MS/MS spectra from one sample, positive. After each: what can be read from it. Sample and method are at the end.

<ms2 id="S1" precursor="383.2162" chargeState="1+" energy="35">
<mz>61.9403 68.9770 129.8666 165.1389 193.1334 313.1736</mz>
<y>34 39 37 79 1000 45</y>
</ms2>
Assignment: Fragments with one fitting formula: 165.1389 C10H17N2+. Ranked ion formulas (unconfirmed): C19H31N2O6+, score 0.35. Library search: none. RT = 29 s

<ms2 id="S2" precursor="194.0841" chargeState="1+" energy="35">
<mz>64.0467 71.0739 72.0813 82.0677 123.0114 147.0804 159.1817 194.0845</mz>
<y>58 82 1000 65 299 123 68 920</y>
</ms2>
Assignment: Best ion formula, uncertain: C7H16NO3S+. (p = 0.77). RT = 39 s.
Peak formulas, by exact mass: 72.0813: C4H10N+; 123.0114: C3H7O3S+; 194.0845: C7H16NO3S+ precursor

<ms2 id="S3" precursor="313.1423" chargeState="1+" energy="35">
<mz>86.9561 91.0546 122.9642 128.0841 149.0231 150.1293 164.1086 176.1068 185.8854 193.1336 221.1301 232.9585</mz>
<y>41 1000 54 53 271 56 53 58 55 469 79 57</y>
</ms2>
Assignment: [M+H]+ of C19H20O4; probably Benzyl butyl phthalate, CCCCOC(=O)c1ccccc1C(=O)OCc1ccccc1 or a near isomer. Likely class: Benzene and substituted derivatives. This scan alone may not settle the call. (p = 0.80). RT = 42 s.
Possible structures for C19H20O4 [M+H]+ (probability): Benzyl butyl phthalate, CCCCOC(=O)c1ccccc1C(=O)OCc1ccccc1 0.80; not listed 0.20
Peak formulas, by exact mass: 91.0546: C7H7+; 149.0231: C8H5O3+

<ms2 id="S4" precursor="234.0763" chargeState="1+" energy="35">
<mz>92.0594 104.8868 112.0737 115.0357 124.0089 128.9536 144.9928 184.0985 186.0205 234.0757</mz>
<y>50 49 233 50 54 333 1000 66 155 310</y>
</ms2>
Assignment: [M+Na]+ of C7H17NO4S; best candidate, uncertain: C[N+](C)(CCO)CCCS(=O)(=O)[O-]. Likely class: Organic sulfonic acids and derivatives. (p = 0.51). RT = 8 s.
Possible structures for C7H17NO4S [M+Na]+ (probability): C[N+](C)(CCO)CCCS(=O)(=O)[O-] 0.51; not listed 0.49
Peak formulas, by exact mass: 112.0737: C4H11NNaO+; 115.0357: C3H8NaO3+; 144.9928: C3H6NaO3S+; 234.0757: C7H17NNaO4S+ precursor

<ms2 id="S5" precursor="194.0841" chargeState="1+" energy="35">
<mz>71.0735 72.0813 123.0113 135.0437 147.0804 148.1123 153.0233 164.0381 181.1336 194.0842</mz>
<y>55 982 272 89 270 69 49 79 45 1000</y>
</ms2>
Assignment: Best ion formula, uncertain: C7H16NO3S+. (p = 0.77). RT = 15 s.
Peak formulas, by exact mass: 72.0813: C4H10N+; 123.0113: C3H7O3S+; 164.0381: C5H10NO3S+; 194.0842: C7H16NO3S+ precursor

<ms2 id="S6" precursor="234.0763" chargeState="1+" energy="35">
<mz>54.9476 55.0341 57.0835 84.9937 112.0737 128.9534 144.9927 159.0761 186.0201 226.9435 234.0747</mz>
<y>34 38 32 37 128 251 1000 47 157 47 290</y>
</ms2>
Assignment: [M+Na]+ of C7H17NO4S; best candidate, uncertain: C[N+](C)(CCO)CCCS(=O)(=O)[O-]. Likely class: Organic sulfonic acids and derivatives. (p = 0.51). RT = 32 s.
Possible structures for C7H17NO4S [M+Na]+ (probability): C[N+](C)(CCO)CCCS(=O)(=O)[O-] 0.51; not listed 0.49
Peak formulas, by exact mass: 112.0737: C4H11NNaO+; 144.9927: C3H6NaO3S+; 234.0747: C7H17NNaO4S+ precursor

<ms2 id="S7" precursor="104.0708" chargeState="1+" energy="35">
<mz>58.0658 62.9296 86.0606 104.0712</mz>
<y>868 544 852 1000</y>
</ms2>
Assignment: Likely formula C4H9NO2 ([M+H]+, ion C4H10NO2+). This scan alone may not settle the call. (p = 0.78). RT = 25 s.
Possible structures for C4H9NO2 [M+H]+ (probability): 3-aminoisobutanoic acid, CC(CN)C(=O)O 0.24; Planothiocin A, CC(O)C(N)C=O 0.06; 3-amino-2-hydroxybutanal, CC(N)C(O)C=O 0.04; not listed 0.66
Peak formulas, by exact mass: 58.0658: C3H8N+; 86.0606: C4H8NO+; 104.0712: C4H10NO2+ precursor

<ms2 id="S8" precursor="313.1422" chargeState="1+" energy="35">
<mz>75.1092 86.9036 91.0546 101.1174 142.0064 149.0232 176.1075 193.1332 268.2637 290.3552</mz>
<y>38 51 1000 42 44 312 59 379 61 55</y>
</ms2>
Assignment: [M+H]+ of C19H20O4; a weak lead is Benzyl butyl phthalate, CCCCOC(=O)c1ccccc1C(=O)OCc1ccccc1 or something close to it. Likely class: Benzene and substituted derivatives. This scan alone may not settle the call. (p = 0.63). RT = 15 s.
Possible structures for C19H20O4 [M+H]+ (probability): Benzyl butyl phthalate, CCCCOC(=O)c1ccccc1C(=O)OCc1ccccc1 0.63; not listed 0.37
Peak formulas, by exact mass: 91.0546: C7H7+; 149.0232: C8H5O3+

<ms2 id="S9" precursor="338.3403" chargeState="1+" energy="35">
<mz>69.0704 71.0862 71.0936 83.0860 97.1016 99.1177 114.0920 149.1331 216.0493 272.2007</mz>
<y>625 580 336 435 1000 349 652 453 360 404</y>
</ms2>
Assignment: Likely formula C22H43NO ([M+H]+, ion C22H44NO+). (p = 0.70). RT = 19 s.
Peak formulas, by exact mass: 69.0704: C5H9+; 71.0862: C5H11+; 83.0860: C6H11+; 97.1016: C7H13+; 99.1177: C7H15+; 114.0920: C6H12NO+; 149.1331: C11H17+

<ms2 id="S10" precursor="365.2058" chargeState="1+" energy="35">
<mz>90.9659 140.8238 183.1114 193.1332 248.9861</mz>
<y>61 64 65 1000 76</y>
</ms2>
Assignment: Ranked ion formulas (unconfirmed): C19H29N2O5+, score 0.16. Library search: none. RT = 22 s

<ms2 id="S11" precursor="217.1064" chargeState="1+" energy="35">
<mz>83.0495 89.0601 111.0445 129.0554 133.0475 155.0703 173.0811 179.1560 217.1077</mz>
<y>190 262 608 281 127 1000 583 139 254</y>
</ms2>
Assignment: [M+H]+ of C10H16O5; a weak lead is Lactone G (AA-DEG), O=C1CCCCC(=O)OCCOCCO1 or something close to it. (p = 0.60). RT = 39 s.
Possible structures for C10H16O5 [M+H]+ (probability): Lactone G (AA-DEG), O=C1CCCCC(=O)OCCOCCO1 0.30; not listed 0.70
Peak formulas, by exact mass: 83.0495: C5H7O+; 89.0601: C4H9O2+; 111.0445: C6H7O2+; 129.0554: C6H9O3+; 155.0703: C8H11O3+; 173.0811: C8H13O4+; 217.1077: C10H17O5+ precursor

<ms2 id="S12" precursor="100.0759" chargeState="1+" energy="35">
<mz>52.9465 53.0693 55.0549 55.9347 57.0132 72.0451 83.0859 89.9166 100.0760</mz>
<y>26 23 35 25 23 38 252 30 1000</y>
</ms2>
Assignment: Best ion formula, uncertain: C5H10NO+. RT = 18 s

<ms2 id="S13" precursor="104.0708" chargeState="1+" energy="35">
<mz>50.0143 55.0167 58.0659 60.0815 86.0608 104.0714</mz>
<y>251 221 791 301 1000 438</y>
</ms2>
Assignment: The ion is C4H10NO2+. This scan alone may not settle the call. (p = 0.94). RT = 2 s.
Possible structures for C4H9NO2 [M+H]+ (probability): 1-amino-1-hydroxybutan-2-one, CCC(=O)C(N)O 0.12; not listed 0.88
Peak formulas, by exact mass: 50.0143: C4H2+•; 58.0659: C3H8N+; 60.0815: C3H10N+; 86.0608: C4H8NO+; 104.0714: C4H10NO2+ precursor

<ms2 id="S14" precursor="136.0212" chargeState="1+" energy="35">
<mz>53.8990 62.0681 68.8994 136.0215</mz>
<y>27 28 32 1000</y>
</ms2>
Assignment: Best ion formula, uncertain: C7H6NS+. RT = 36 s

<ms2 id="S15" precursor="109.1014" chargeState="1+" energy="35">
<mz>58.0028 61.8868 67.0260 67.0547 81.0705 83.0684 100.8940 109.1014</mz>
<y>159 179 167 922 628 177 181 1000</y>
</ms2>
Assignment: The ion is C8H13+. This scan alone may not settle the call. (p = 0.98). RT = 22 s.
Peak formulas, by exact mass: 67.0547: C5H7+; 81.0705: C6H9+; 109.1014: C8H13+ precursor

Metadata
Source: Mus musculus
Acquired on: Thermo Q Exactive Orbitrap
Material: placenta
Genotype: Akita (diabetic dam)
Method: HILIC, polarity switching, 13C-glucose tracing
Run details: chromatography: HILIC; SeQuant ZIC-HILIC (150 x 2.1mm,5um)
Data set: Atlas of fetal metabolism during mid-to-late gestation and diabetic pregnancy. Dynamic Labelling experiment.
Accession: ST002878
